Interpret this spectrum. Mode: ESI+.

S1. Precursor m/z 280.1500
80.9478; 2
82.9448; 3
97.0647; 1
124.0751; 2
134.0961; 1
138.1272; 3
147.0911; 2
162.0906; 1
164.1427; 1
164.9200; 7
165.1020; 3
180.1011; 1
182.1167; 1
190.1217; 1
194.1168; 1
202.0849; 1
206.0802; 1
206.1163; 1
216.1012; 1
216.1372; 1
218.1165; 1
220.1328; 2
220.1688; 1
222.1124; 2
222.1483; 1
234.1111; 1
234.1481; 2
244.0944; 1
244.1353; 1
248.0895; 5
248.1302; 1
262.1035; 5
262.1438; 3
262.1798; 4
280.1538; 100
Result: By mass alone: 164.1427 C11H18N+, 138.1272 C9H16N+, 124.0751 C7H10NO+, 97.0647 C6H9O+. tR 0.7 min.
